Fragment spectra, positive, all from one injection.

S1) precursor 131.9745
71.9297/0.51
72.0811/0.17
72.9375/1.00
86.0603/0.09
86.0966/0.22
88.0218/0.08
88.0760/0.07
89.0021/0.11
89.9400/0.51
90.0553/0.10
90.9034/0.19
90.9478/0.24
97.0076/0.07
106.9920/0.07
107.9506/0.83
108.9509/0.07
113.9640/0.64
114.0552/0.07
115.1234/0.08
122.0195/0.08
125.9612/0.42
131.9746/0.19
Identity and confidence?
Reads as inorganic or metal-containing ion. Retention 100 s.

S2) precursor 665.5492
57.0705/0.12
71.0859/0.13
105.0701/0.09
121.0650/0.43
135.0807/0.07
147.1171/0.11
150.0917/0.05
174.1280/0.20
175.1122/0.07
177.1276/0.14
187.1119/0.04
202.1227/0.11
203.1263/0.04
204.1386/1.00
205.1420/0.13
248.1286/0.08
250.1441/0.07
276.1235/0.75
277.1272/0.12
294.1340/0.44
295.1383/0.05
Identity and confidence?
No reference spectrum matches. No formula scored well. Small ions: 174.1280 C12H16N+, 150.0917 C9H12NO+, 147.1171 C11H15+, 135.0807 C9H11O+, 121.0650 C8H9O+, 105.0701 C8H9+, 71.0859 C5H11+, 57.0705 C4H9+. Retention 482 s.

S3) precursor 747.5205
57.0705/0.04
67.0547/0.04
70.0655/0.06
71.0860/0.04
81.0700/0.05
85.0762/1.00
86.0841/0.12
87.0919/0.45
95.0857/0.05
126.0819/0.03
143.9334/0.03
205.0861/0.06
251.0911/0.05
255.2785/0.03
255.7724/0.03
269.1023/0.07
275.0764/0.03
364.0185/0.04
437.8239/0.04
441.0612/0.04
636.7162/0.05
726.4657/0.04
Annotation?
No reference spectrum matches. No formula scored well. Small ions: 95.0857 C7H11+, 87.0919 C4H11N2+, 85.0762 C4H9N2+, 81.0700 C6H9+, 70.0655 C4H8N+. Retention 471 s.

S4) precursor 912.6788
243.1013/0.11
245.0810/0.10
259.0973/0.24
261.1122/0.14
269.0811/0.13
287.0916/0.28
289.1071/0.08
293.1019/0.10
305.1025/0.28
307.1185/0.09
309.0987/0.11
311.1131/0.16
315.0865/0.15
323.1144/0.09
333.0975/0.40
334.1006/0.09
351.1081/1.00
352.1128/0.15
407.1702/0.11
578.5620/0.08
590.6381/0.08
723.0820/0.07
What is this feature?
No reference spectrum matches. No formula scored well. Retention 451 s.

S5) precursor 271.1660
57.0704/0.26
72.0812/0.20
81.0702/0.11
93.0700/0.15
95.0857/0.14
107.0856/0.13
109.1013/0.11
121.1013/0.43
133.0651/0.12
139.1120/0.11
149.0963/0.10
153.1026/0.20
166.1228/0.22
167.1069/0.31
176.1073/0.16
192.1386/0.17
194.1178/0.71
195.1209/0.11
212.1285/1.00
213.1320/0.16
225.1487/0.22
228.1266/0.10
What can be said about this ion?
C13H23N2O4+; most likely C13H19NO4 as [M+NH4]+. No structure assigned. Retention 213 s.
Peak formulas, by exact mass: 57.0704 C4H9+ | 72.0812 C4H10N+ (C9H13NO4 lost) | 81.0702 C6H9+ (C7H14N2O4 lost) | 93.0700 C7H9+ (C6H14N2O4 lost) | 95.0857 C7H11+ (C6H12N2O4 lost) | 107.0856 C8H11+ (C5H12N2O4 lost) | 109.1013 C8H13+ (C5H10N2O4 lost) | 121.1013 C9H13+ (C4H10N2O4 lost) | 133.0651 C9H9O+ (C4H14N2O3 lost) | 139.1120 C9H15O+ (C4H8N2O3 lost) | 149.0963 C10H13O+ (C3H10N2O3 lost) | 153.1026 C8H13N2O+ (C5H10O3 lost) | 166.1228 C10H16NO+ (C3H7NO3 lost) | 167.1069 C10H15O2+ (C3H8N2O2 lost) | 176.1073 C11H14NO+ (C2H9NO3 lost) | 192.1386 C12H18NO+ (CH5NO3 lost) | 194.1178 C11H16NO2+ (C2H7NO2 lost) | 212.1285 C11H18NO3+ (C2H5NO lost)

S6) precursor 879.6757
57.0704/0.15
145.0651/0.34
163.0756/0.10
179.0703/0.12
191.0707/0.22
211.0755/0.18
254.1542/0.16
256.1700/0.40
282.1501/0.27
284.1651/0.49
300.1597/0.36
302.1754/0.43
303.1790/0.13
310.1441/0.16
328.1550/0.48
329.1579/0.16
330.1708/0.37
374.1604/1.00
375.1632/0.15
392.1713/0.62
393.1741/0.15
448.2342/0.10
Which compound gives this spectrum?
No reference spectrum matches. No formula scored well. Small ions: 57.0704 C4H9+. Retention 454 s.

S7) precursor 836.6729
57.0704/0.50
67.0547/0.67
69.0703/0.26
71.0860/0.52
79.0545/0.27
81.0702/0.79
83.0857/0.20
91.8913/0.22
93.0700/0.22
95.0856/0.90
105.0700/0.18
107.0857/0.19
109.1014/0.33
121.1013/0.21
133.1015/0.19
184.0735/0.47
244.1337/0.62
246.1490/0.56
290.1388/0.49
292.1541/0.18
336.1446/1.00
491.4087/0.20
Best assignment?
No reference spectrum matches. No formula scored well. Small ions: 133.1015 C10H13+, 121.1013 C9H13+, 109.1014 C8H13+, 107.0857 C8H11+, 105.0700 C8H9+, 95.0856 C7H11+, 93.0700 C7H9+, 83.0857 C6H11+, 81.0702 C6H9+, 79.0545 C6H7+, 71.0860 C5H11+, 69.0703 C5H9+, 67.0547 C5H7+, 57.0704 C4H9+. Retention 445 s.

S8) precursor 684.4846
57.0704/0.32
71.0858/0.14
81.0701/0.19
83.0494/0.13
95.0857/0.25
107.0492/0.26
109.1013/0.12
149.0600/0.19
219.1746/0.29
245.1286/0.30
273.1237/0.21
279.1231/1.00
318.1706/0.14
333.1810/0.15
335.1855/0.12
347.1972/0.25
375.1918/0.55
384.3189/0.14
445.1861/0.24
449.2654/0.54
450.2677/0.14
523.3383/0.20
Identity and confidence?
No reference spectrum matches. No formula scored well. Small ions: 109.1013 C8H13+, 107.0492 C7H7O+, 95.0857 C7H11+, 83.0494 C5H7O+, 81.0701 C6H9+, 71.0858 C5H11+, 57.0704 C4H9+. Retention 408 s.

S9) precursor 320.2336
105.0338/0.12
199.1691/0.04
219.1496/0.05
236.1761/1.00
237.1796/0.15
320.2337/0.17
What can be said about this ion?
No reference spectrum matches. Ranked ion formulas (unconfirmed): C18H30N3O2+ (score 0.49, explains 71%). Retention 272 s.

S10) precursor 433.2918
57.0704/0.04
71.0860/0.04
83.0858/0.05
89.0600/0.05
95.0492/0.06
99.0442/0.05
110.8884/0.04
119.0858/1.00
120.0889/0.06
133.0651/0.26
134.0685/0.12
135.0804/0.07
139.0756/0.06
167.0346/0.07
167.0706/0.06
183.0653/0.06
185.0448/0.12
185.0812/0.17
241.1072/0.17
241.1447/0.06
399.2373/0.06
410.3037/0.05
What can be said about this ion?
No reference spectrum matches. Ranked ion formulas (unconfirmed): C21H41N2O7+ (score 0.16, explains 79%). Small ions: 167.0706 C9H11O3+, 139.0756 C8H11O2+, 135.0804 C9H11O+, 119.0858 C9H11+, 99.0442 C5H7O2+, 95.0492 C6H7O+, 89.0600 C4H9O2+, 83.0858 C6H11+. Retention 316 s.

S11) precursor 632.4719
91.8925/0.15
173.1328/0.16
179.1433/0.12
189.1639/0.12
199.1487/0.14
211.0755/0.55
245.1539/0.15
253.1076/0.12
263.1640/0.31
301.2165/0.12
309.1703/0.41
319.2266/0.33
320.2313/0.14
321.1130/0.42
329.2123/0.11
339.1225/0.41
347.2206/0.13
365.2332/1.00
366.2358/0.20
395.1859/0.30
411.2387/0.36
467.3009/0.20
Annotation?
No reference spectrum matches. No formula scored well. Small ions: 173.1328 C13H17+. Retention 434 s.

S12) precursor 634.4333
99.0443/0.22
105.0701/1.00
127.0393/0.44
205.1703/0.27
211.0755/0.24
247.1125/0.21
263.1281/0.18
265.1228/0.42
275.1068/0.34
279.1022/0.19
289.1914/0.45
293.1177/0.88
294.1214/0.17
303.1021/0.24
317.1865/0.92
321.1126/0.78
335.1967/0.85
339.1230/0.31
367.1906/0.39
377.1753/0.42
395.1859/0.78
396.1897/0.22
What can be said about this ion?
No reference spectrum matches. No formula scored well. Small ions: 127.0393 C6H7O3+, 105.0701 C8H9+, 99.0443 C5H7O2+. Retention 429 s.

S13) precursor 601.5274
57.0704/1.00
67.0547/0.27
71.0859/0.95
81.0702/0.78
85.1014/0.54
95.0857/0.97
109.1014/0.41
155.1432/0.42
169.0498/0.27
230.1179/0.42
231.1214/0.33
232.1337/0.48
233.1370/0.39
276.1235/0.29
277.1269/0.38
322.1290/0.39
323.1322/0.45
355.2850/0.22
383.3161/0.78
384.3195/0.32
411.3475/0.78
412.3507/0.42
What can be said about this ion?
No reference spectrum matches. No formula scored well. Small ions: 169.0498 C8H9O4+, 155.1432 C10H19O+, 109.1014 C8H13+, 95.0857 C7H11+, 85.1014 C6H13+, 81.0702 C6H9+, 71.0859 C5H11+, 67.0547 C5H7+, 57.0704 C4H9+. Retention 404 s.

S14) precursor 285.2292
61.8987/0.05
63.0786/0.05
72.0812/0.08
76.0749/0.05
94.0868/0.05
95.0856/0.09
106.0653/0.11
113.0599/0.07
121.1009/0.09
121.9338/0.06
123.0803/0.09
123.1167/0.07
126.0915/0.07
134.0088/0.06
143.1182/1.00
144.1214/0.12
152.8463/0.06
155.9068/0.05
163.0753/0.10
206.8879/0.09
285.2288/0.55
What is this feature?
Possibly a dimer of the ion at 143.1182. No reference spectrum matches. Ranked ion formulas (unconfirmed): C14H29N4O2+ (score 0.19, explains 58%). Small ions: 143.1182 C7H15N2O+, 126.0915 C7H12NO+, 123.1167 C9H15+, 121.1009 C9H13+, 106.0653 C7H8N+, 95.0856 C7H11+, 72.0812 C4H10N+. Retention 50 s.

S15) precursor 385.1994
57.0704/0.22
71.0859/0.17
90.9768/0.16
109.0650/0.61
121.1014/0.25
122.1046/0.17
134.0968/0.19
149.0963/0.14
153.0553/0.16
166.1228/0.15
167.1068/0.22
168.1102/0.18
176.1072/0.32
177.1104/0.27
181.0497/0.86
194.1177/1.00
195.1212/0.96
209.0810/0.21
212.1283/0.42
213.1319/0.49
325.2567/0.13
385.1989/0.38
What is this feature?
Ion formula probably C21H30NaO5+. Another ion of the same compound would help confirm this. Retention 349 s.

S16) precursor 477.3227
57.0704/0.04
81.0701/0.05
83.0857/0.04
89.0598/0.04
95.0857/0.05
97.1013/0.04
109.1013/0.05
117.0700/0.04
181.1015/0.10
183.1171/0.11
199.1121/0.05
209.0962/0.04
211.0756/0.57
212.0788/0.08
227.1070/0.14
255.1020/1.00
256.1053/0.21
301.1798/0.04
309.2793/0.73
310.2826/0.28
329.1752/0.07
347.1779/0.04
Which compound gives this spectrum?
Ion formula probably C28H45O6+. Retention 409 s.
Peak formulas, by exact mass: 81.0701 C6H9+ | 95.0857 C7H11+ | 109.1013 C8H13+ | 181.1015 C14H13+ | 183.1171 C14H15+ | 199.1121 C14H15O+ | 209.0962 C15H13O+ | 211.0756 C14H11O2+ | 227.1070 C15H15O2+ | 255.1020 C16H15O3+ | 309.2793 C20H37O2+ (C8H8O4 lost)

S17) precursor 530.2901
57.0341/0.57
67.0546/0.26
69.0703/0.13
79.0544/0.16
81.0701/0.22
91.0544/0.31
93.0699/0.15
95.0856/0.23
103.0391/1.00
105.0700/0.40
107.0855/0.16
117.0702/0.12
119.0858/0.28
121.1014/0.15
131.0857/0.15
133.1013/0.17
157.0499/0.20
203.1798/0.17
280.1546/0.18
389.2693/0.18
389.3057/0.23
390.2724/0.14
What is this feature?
Ion formula probably C26H45NO8P+. Retention 306 s.
Peak formulas, by exact mass: 57.0341 C3H5O+ | 67.0546 C5H7+ | 69.0703 C5H9+ | 79.0544 C6H7+ | 81.0701 C6H9+ | 91.0544 C7H7+ | 93.0699 C7H9+ | 95.0856 C7H11+ | 103.0391 C4H7O3+ | 105.0700 C8H9+ | 107.0855 C8H11+ | 117.0702 C9H9+ | 119.0858 C9H11+ | 121.1014 C9H13+ | 131.0857 C10H11+ | 133.1013 C10H13+ | 157.0499 C7H9O4+ | 203.1798 C15H23+ | 280.1546 C15H22NO4+ | 389.2693 C24H37O4+ (C2H8NO4P lost) | 389.3057 C25H41O3+ (CH4NO5P lost)

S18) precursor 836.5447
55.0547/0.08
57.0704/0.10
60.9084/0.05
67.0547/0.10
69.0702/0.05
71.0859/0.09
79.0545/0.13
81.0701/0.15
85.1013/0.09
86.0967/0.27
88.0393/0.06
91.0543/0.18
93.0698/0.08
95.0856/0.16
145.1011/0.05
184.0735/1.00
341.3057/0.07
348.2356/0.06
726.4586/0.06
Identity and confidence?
Ion formula probably C46H79NO10P+. Likely class: Glycerophospholipids. Retention 498 s.
Peak formulas, by exact mass: 55.0547 C4H7+ | 57.0704 C4H9+ | 67.0547 C5H7+ | 69.0702 C5H9+ | 71.0859 C5H11+ | 79.0545 C6H7+ | 81.0701 C6H9+ | 85.1013 C6H13+ | 86.0967 C5H12N+ | 88.0393 C3H6NO2+ | 91.0543 C7H7+ | 93.0698 C7H9+ | 95.0856 C7H11+ | 145.1011 C11H13+ | 184.0735 C5H15NO4P+ | 341.3057 C21H41O3+

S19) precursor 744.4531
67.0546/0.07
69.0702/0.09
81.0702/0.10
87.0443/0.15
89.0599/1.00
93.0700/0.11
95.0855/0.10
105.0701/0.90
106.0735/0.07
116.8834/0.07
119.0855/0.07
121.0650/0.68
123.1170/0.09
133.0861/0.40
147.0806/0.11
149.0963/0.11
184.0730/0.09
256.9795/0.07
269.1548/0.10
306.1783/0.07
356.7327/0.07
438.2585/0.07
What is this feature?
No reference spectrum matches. No formula scored well. Small ions: 149.0963 C10H13O+, 133.0861 C6H13O3+, 123.1170 C9H15+, 121.0650 C8H9O+, 119.0855 C9H11+, 105.0701 C8H9+, 95.0855 C7H11+, 93.0700 C7H9+, 89.0599 C4H9O2+, 87.0443 C4H7O2+, 81.0702 C6H9+, 69.0702 C5H9+, 67.0546 C5H7+. Retention 275 s.

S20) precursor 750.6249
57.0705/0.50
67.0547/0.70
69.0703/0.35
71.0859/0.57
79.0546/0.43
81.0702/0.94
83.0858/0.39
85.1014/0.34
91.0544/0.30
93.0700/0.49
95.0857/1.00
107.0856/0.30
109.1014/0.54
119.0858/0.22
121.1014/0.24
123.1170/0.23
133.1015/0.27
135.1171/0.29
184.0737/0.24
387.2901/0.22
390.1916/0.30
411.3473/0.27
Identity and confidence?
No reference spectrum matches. Ranked ion formulas (unconfirmed): C45H84NO7+ (score 0.89, explains 100%). If C45H84NO7+: fragments: 411.3473 C25H47O4+, 387.2901 C25H39O3+, 135.1171 C10H15+, 133.1015 C10H13+, 123.1170 C9H15+, 121.1014 C9H13+, 119.0858 C9H11+, 109.1014 C8H13+, 107.0856 C8H11+, 95.0857 C7H11+, 93.0700 C7H9+, 91.0544 C7H7+, 85.1014 C6H13+, 83.0858 C6H11+, 81.0702 C6H9+, 79.0546 C6H7+, 71.0859 C5H11+, 69.0703 C5H9+, 67.0547 C5H7+, 57.0705 C4H9+. Retention 423 s.

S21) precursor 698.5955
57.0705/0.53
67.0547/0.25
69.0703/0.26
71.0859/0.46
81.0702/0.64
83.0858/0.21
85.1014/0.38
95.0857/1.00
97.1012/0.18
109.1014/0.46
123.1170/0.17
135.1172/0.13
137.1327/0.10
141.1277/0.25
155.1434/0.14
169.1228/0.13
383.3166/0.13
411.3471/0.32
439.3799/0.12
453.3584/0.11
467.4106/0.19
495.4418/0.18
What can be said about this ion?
Ion formula probably C41H80NO7+. Retention 484 s.
Peak formulas, by exact mass: 57.0705 C4H9+ | 67.0547 C5H7+ | 69.0703 C5H9+ | 71.0859 C5H11+ | 81.0702 C6H9+ | 83.0858 C6H11+ | 85.1014 C6H13+ | 95.0857 C7H11+ | 97.1012 C7H13+ | 109.1014 C8H13+ | 123.1170 C9H15+ | 135.1172 C10H15+ | 137.1327 C10H17+ | 141.1277 C9H17O+ | 155.1434 C10H19O+ | 169.1228 C10H17O2+ | 383.3166 C23H43O4+ | 411.3471 C25H47O4+ | 439.3799 C27H51O4+ | 453.3584 C27H49O5+ | 467.4106 C29H55O4+ | 495.4418 C31H59O4+

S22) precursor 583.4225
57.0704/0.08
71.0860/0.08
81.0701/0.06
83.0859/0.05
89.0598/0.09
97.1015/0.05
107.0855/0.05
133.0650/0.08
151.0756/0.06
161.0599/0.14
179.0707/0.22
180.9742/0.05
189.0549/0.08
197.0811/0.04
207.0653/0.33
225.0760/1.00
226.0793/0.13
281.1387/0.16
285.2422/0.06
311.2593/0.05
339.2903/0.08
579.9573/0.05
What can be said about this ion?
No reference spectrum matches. No formula scored well. Small ions: 151.0756 C9H11O2+, 107.0855 C8H11+, 97.1015 C7H13+, 89.0598 C4H9O2+, 81.0701 C6H9+, 71.0860 C5H11+, 57.0704 C4H9+. Retention 448 s.

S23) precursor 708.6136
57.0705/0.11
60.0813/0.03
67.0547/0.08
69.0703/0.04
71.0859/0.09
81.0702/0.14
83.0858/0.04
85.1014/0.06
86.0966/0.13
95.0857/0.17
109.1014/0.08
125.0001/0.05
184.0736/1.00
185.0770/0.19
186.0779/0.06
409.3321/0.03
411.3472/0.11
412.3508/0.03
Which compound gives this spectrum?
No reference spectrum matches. No formula scored well. Small ions: 109.1014 C8H13+, 95.0857 C7H11+, 86.0966 C5H12N+, 85.1014 C6H13+, 81.0702 C6H9+, 71.0859 C5H11+, 67.0547 C5H7+, 57.0705 C4H9+. Retention 392 s.

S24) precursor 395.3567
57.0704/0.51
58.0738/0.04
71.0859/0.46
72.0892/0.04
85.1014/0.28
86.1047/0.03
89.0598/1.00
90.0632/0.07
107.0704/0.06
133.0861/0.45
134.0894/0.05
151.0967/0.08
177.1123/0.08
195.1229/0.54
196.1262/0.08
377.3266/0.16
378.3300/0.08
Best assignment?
C21H48NO5+; most likely C21H44O5 as [M+NH4]+. No structure assigned. The selected precursor is its M+1 isotope peak. Retention 356 s.

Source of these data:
Sample origin: Mus musculus
Acquired on: Q Exactive
Preparation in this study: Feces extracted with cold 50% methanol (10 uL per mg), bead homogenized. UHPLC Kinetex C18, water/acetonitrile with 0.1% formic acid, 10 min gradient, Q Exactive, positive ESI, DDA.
Method: C18 positive mode DDA Q Exactive
Dataset: Maternal Infant Mouse Antibiotics
Repository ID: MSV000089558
